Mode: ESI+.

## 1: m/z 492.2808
91.0548 (7, C7H7+), 119.0843 (10), 133.0990 (11), 147.1186 (7), 175.1489 (100, C13H19+), 355.2167 (7), 375.2114 (6), 415.2335 (37, C21H35O8+ (C2H7NO2 lost)), 416.2325 (12), 445.1564 (7)
Annotation: Ion C23H42NO10+, likely [M+NH4]+ of C23H38O10; structure open. A better scan would help confirm this. (p = 0.87). Eluted at 5.5 min.

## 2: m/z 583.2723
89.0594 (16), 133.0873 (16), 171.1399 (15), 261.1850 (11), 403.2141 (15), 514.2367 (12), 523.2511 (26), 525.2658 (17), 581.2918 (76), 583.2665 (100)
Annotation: Precursor loses C2H4O2 to 523.2511. By mass alone: 89.0594 C4H9O2+. Commonly read as 89.0594 (polyethylene glycol unit), though other structures fit. No confident formula. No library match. Eluted at 5.5 min.

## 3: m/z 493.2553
119.0871 (17), 133.1022 (16, C10H13+), 153.0933 (10), 175.1486 (100, C13H19+), 355.2220 (8), 377.2090 (11, C23H30NaO3+), 415.2292 (39, C28H31O3+ (H7NaO3 lost)), 416.2347 (9), 437.2157 (13), 493.2513 (41)
Annotation: Best ion formula, uncertain: C28H38NaO6+. (p = 0.59). Eluted at 5.5 min.

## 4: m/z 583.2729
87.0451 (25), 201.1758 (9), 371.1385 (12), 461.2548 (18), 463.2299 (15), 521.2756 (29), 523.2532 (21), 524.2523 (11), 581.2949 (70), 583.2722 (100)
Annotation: Best ion formula, uncertain: C27H44NaO12+. A better scan would help confirm this. Eluted at 5.5 min.

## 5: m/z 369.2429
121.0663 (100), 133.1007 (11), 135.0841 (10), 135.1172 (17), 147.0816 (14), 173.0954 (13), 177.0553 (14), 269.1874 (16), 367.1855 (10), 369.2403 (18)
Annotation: The ion is C24H33O3+. A better scan would help confirm this. Much of the strong signal is not assigned to this ion. Eluted at 5.5 min.

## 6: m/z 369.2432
121.0646 (100, C8H9O+), 135.0789 (22), 135.1182 (27), 173.0954 (19), 269.1910 (19, C19H25O+), 285.1116 (16), 327.2050 (17), 345.2112 (18), 351.2328 (14, C24H31O2+ (H2O lost)), 369.2436 (30, precursor)
Annotation: Best ion formula, uncertain: C24H33O3+. (p = 0.84). Eluted at 5.5 min.
Candidates for C24H32O3 [M+H]+, with the chance of each: CCC=CCOC1CC2C(CCC3(C)C(=O)CCC23)C2(C)C=CC(=O)C=C12 0.15; CC(C=CC(=O)O)C1CCC2C3CCC4=CC(=O)C=CC4(C)C3CCC12C 0.04; CC12C=CC(=O)C=C1CCC1C2CCC2(C)C(OC3=CCCC3O)CCC12 (in silico) 0.03; not listed 0.78

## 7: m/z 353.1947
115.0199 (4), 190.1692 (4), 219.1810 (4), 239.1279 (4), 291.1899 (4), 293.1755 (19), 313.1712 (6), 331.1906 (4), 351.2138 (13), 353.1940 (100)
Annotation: The ion is C17H30NaO6+. A better scan would help confirm this. Eluted at 5.5 min.

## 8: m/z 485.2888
85.1027 (5), 155.0094 (8), 173.0201 (5), 247.0574 (6, C6H16O8P+), 313.2737 (100, C19H37O3+), 314.2794 (20), 401.1670 (6), 419.1808 (6), 449.2690 (12, C22H42O7P+ (2 H2O lost)), 467.2752 (5)
Annotation: A weak lead: LPG 16:0, C22H45O9P, [M+H]+. A better scan would help confirm this. (p = 0.69). Eluted at 5.6 min.

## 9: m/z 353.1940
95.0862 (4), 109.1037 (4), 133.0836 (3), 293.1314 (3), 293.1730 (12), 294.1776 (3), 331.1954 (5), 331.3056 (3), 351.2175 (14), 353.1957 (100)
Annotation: Best ion formula, uncertain: C17H30NaO6+. Eluted at 5.6 min.

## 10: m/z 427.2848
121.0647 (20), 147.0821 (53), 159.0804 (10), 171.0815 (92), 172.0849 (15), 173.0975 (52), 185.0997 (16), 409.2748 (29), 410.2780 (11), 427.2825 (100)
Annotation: Precursor loses H2O to 409.2748. No confident formula. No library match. Eluted at 5.6 min.

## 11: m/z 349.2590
81.0709 (8, C6H9+), 95.0864 (37, C7H11+), 109.1008 (13, C8H13+), 151.1485 (27, C11H19+), 199.1696 (100, C12H23O2+), 200.1748 (21), 211.1704 (19), 271.1891 (24), 272.2010 (6), 331.2643 (12)
Annotation: Best ion formula, uncertain: C18H37O6+. A better scan would help confirm this. (p = 0.79). Eluted at 5.6 min.
Candidates for C18H36O6 [M+H]+, with the chance of each: 2-[2-[2-(2-hydroxyethoxy)ethoxy]ethoxy]ethyl decanoate, CCCCCCCCCC(=O)OCCOCCOCCOCCO 0.10; 12-[2-[2-(2-hydroxyethoxy)ethoxy]ethoxy]dodecanoic acid, O=C(O)CCCCCCCCCCCOCCOCCOCCO 0.09; not listed 0.81

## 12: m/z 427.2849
121.0655 (13, C8H9O+), 147.0808 (16, C10H11O+), 171.0813 (78, C12H11O+), 172.0853 (18), 173.0961 (26, C12H13O+), 363.2718 (9), 391.2598 (11), 409.2723 (35), 410.2804 (11), 427.2852 (100, precursor)
Annotation: The ion is C27H39O4+. A better scan would help confirm this. (p = 0.93). Eluted at 5.6 min.
Candidates for C27H38O4 [M+H]+, with the chance of each: C=C(CCCC)OCC(=O)C1CCC2C3CCC4=CC(=O)C=CC4(C)C3C(O)CC12C 0.15; CCCCC1CC2=CC(=O)C=CC2(C)C2CCC3(C)C(C4CC4C3(O)CCC(=O)O)C12 0.05; not listed 0.80

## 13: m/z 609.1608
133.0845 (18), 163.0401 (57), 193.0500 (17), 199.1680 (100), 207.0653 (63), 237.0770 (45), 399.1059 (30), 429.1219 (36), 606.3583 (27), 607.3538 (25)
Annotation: The ion is C31H29O13+. A better scan would help confirm this. Eluted at 5.6 min.

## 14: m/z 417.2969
106.0509 (31, C3H8NO3+), 145.0615 (33, C5H9N2O3+), 163.0707 (19), 237.2214 (16, C16H29O+), 312.2542 (100, C18H34NO3+), 313.2578 (19), 399.2868 (53, C21H39N2O5+ (H2O lost)), 400.2894 (11), 415.2657 (56), 417.2950 (12, precursor)
Annotation: Ion C21H41N2O6+, likely [M+H]+ of C21H40N2O6; structure open. (p = 0.88). Eluted at 5.6 min.
Candidates for C21H40N2O6 [M+H]+, with the chance of each: CCCCCCCCCCCCCC(O)CC(=O)NCC(=O)NC(CO)C(=O)O (in silico) 0.17; CC(C)CCCCCCCCCCC(O)CC(=O)NCC(=O)NC(CO)C(=O)O (in silico) 0.04; not listed 0.79

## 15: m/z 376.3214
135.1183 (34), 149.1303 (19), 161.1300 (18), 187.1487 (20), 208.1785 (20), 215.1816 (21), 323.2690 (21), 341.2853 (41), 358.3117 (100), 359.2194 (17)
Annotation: Ion C24H42NO2+, likely [M+H]+ of C24H41NO2; structure open. Eluted at 5.7 min.

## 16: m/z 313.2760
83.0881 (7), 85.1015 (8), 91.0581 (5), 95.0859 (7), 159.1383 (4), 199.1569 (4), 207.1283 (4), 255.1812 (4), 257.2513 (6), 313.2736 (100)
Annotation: By mass alone: 159.1383 C9H19O2+, 95.0859 C7H11+, 85.1015 C6H13+. No confident formula. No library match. Eluted at 5.7 min.

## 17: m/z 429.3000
155.0873 (11), 173.0967 (32, C12H13O+), 183.1206 (13), 209.1331 (11, C16H17+), 210.1432 (19), 353.2474 (21, C24H33O2+ (C3H8O2 lost)), 393.2746 (13), 411.2887 (84, C27H39O3+ (H2O lost)), 412.2942 (21), 429.2998 (100, precursor)
Annotation: Best ion formula, uncertain: C27H41O4+. A better scan would help confirm this. (p = 0.81). Eluted at 5.7 min.

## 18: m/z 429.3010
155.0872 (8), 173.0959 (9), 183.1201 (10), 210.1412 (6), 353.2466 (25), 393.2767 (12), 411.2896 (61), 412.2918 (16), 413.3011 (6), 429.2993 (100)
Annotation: The ion is C27H41O4+. A better scan would help confirm this. Eluted at 5.7 min.

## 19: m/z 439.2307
107.0879 (3), 177.1624 (7), 195.1756 (3, C13H23O+), 259.1657 (4), 319.1880 (13, C17H28NaO4+), 320.1899 (3), 379.2092 (19, C19H32NaO6+ (C2H4O2 lost)), 437.2451 (6), 437.3521 (15), 439.2315 (100, precursor)
Annotation: Best ion formula, uncertain: C21H36NaO8+. (p = 0.83). Eluted at 5.7 min.

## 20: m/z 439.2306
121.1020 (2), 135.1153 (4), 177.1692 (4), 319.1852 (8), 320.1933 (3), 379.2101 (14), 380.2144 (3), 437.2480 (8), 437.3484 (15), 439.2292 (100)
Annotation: Best ion formula, uncertain: C21H36NaO8+. Eluted at 5.7 min.

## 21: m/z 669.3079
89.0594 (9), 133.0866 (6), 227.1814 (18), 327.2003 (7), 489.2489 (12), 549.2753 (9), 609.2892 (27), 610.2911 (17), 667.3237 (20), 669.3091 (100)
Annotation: The ion is C31H50NaO14+. A better scan would help confirm this. Eluted at 5.7 min.

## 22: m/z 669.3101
80.0551 (4), 133.0860 (8, C6H13O3+), 227.1809 (23, C17H23+), 228.1803 (6), 489.2501 (5), 549.2686 (9), 609.2908 (15, C29H46NaO12+ (C2H4O2 lost)), 610.2874 (4), 667.3222 (11), 669.3120 (100, precursor)
Annotation: Best ion formula, uncertain: C31H50NaO14+. A better scan would help confirm this. (p = 0.87). Eluted at 5.7 min.

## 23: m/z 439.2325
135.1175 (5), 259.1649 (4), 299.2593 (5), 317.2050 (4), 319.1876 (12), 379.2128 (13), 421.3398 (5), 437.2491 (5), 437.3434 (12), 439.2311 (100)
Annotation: Best ion formula, uncertain: C21H36NaO8+. A better scan would help confirm this. Eluted at 5.8 min.

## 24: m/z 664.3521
227.1803 (100, C17H23+), 228.1826 (16), 287.2004 (26, C19H27O2+), 322.2742 (14, C20H36NO2+), 347.2201 (14), 549.2658 (12), 587.3036 (61), 588.3095 (14), 609.2827 (11), 664.3459 (10)
Annotation: Best ion formula, uncertain: C31H54NO14+. Another ion of the same compound would help confirm this. (p = 0.76). Eluted at 5.8 min.

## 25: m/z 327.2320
91.0548 (13, C7H7+), 109.1042 (9), 121.0651 (100, C8H9O+), 135.0813 (9, C9H11O+), 135.1159 (37), 173.0970 (14, C12H13O+), 189.1667 (10), 269.1906 (21, C19H25O+ (C3H6O lost)), 309.2202 (17), 327.2349 (19, precursor)
Annotation: Ion C22H31O2+, likely [M+H]+ of C22H30O2; structure open. Class: Steroids and steroid derivatives. (p = 0.75). Eluted at 5.8 min.
Candidates for C22H30O2 [M+H]+, with the chance of each: CC(C=O)C1CCC2C3CCC4=CC(=O)C=CC4(C)C3CCC12C 0.26; C=CCOC1CCC2C3CCc4cc(OC)ccc4C3CCC12C 0.03; not listed 0.71

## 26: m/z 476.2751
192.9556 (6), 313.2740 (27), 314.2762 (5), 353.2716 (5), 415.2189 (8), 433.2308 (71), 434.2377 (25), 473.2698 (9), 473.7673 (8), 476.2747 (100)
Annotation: The ion is C21H44NNaO7P+. Eluted at 5.8 min.

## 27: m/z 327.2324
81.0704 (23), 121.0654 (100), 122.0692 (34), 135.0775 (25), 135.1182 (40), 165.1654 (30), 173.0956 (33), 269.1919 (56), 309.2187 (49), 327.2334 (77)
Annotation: Best ion formula, uncertain: C22H31O2+. A better scan would help confirm this. Eluted at 5.8 min.

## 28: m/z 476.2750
136.9298 (6), 195.0043 (12, C3H9NaO6P+), 313.2727 (25), 314.2792 (7), 353.2723 (10), 415.2251 (15, C19H37NaO6P+ (C2H7NO lost)), 416.2193 (6, C18H36NNaO6P+ (C3H8O lost)), 433.2341 (93, C19H39NaO7P+ (C2H5N lost)), 434.2391 (17), 476.2770 (100, precursor)
Annotation: A weak lead: LPE 16:0, C21H44NO7P, [M+Na]+. A better scan would help confirm this. (p = 0.69). Eluted at 5.8 min.

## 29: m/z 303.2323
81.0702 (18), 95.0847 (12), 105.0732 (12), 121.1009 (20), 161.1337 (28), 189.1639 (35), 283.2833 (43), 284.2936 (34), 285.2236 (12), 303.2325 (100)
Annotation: The ion is C20H31O2+. A better scan would help confirm this. Eluted at 5.8 min.

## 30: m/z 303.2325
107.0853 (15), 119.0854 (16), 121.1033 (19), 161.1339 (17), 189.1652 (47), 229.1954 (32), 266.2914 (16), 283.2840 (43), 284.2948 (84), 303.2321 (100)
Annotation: The ion is C20H31O2+. A better scan would help confirm this. Eluted at 5.8 min.

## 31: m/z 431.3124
106.0503 (50, C3H8NO3+), 145.0612 (42, C5H9N2O3+), 163.0719 (25, C5H11N2O4+), 298.2765 (26), 326.2675 (100), 327.2716 (19), 395.2928 (18, C22H39N2O4+ (2 H2O lost)), 413.3034 (76, C22H41N2O5+ (H2O lost)), 414.3022 (18), 431.3160 (18, precursor)
Annotation: Ion C22H43N2O6+, likely [M+H]+ of C22H42N2O6; structure open. Class: Carboxylic acids and derivatives. (p = 0.96). Eluted at 5.9 min.
Candidates for C22H42N2O6 [M+H]+, with the chance of each: N-3-hydroxy-13-methyl-hexadecanoyl glycyl-serine, CC(C)CCCCCCCCCCCC(O)CC(=O)NCC(=O)NC(CO)C(=O)O 0.46; CCCCCCCCCCCCCCC(O)CC(=O)NCC(=O)NC(CO)C(=O)O (in silico) 0.04; not listed 0.50

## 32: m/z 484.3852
89.0598 (34, C4H9O2+), 133.0865 (42, C6H13O3+), 177.1126 (21, C8H17O4+), 229.2187 (8), 273.2445 (13), 327.2018 (38, C14H31O8+), 340.2929 (8), 467.3582 (100, C24H51O8+ (NH3 lost)), 468.3608 (33), 484.3839 (75, precursor)
Annotation: Tentatively CCCCCCCCCCOCCOCCOCCOCCOCCOCCOCCO or a related isomer (C24H50O8, [M+NH4]+). Class: Organooxygen compounds. (p = 0.58). Eluted at 5.9 min.
Candidates for C24H50O8 [M+NH4]+, with the chance of each: CCCCCCCCCCOCCOCCOCCOCCOCCOCCOCCO 0.58; CC(C)CCCCCCCOCCOCCOCCOCCOCCOCCOCCO 0.06; not listed 0.36

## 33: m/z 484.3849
85.1032 (12), 89.0603 (42, C4H9O2+), 133.0869 (39, C6H13O3+), 177.1134 (18, C8H17O4+), 221.1409 (7), 273.2430 (13), 327.2002 (29), 467.3576 (100, C24H51O8+ (NH3 lost)), 468.3621 (36), 484.3845 (77, precursor)
Annotation: Best ion formula, uncertain: C24H54NO8+. A better scan would help confirm this. (p = 0.73). Eluted at 5.9 min.
Candidates for C24H50O8 [M+NH4]+, with the chance of each: CCCCCCCCCCOCCOCCOCCOCCOCCOCCOCCO 0.27; CCCCCCCCCCC(O)COCCOCCOCCOCCOCCOCCO 0.04; not listed 0.69

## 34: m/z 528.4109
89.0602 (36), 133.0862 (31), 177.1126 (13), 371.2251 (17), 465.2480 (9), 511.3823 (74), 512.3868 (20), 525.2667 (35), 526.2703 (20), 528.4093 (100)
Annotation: Best ion formula, uncertain: C26H58NO9+. A better scan would help confirm this. Eluted at 5.9 min.

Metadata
Organism: Homo sapiens
MS platform: maXis impact HD
Study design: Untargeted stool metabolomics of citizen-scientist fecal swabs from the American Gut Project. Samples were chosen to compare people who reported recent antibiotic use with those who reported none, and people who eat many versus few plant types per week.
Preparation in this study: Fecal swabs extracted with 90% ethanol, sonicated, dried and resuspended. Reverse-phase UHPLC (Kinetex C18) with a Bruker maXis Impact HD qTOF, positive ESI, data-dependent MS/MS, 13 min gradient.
Extract: 90% ethanol-water
Method: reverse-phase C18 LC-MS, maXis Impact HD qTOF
Material: stool (fecal swab)
Dataset: American Gut Phase 1 - Metabolomics
